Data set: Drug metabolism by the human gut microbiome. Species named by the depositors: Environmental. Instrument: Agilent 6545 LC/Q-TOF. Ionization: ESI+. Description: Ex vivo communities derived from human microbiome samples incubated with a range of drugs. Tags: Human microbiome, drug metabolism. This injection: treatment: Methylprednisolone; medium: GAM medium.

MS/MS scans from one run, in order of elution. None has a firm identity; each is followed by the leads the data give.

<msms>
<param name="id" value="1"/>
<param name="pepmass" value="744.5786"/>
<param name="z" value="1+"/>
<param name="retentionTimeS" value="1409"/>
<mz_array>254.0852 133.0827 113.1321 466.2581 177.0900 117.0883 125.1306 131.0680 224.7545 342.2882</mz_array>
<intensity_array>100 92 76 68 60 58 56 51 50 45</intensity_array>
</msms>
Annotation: Low-mass fragments fit 125.1306 C9H17+, 113.1321 C8H17+. No formula scored well. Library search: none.

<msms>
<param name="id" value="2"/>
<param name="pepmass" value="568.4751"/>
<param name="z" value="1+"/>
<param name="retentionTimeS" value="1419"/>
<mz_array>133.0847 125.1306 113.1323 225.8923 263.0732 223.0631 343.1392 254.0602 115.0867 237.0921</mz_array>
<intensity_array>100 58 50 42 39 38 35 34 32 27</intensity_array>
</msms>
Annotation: Low-mass fragments fit 125.1306 C9H17+, 115.0867 C5H11N2O+, 113.1323 C8H17+. No formula scored well. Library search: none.

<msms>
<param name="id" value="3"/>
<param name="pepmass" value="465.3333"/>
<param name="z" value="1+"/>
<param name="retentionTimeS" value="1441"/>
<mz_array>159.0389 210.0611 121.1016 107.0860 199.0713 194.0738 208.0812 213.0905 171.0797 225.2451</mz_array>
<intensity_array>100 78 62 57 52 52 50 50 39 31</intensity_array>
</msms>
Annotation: Low-mass fragments fit 121.1016 C9H13+, 107.0860 C8H11+. No formula scored well. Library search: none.

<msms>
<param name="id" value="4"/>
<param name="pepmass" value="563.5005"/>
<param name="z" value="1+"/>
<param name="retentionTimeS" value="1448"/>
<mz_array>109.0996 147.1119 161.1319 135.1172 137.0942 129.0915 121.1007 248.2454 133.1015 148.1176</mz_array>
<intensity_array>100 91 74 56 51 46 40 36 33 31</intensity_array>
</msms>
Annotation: Low-mass fragments fit 161.1319 C12H17+, 135.1172 C10H15+, 133.1015 C10H13+, 129.0915 C7H13O2+, 121.1007 C9H13+. No formula scored well. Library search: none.

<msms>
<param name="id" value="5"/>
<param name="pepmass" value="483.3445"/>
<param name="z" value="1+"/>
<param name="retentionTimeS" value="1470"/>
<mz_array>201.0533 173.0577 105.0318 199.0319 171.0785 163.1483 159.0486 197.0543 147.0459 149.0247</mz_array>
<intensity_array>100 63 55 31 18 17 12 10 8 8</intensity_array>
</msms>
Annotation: Low-mass fragments fit 163.1483 C12H19+. No formula scored well. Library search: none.
